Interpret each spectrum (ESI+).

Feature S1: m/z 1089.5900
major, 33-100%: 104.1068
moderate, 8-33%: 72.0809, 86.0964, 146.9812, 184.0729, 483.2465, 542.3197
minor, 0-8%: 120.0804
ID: Low-mass fragments fit 104.1068 C5H14NO+, 86.0964 C5H12N+, 72.0809 C4H10N+. No formula scored well. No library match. RT 360 s.

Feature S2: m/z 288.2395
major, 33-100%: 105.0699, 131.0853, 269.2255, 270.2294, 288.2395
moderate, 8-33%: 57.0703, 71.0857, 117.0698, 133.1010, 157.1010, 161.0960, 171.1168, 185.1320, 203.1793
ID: Tentatively the lipid FA 20:4 (C20H32O2, [M+H-H2O]+). What was isolated is the M+1 isotope of that ion. Confidence 0.53. RT 470 s.

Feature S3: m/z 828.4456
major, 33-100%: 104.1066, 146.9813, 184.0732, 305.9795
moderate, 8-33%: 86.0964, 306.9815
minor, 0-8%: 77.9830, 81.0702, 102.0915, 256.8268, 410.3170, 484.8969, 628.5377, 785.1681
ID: Low-mass fragments fit 104.1066 C5H14NO+, 102.0915 C5H12NO+, 86.0964 C5H12N+, 81.0702 C6H9+. No formula scored well. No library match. RT 505 s.

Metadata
Organism: Mus musculus
Acquired on: Q Exactive
Preparation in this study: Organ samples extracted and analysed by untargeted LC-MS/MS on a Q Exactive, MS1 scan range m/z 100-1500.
Sample: material: lung; sex: female
Project: ABX 3D Mouse Plates 22-28
Keywords: 3DMouse
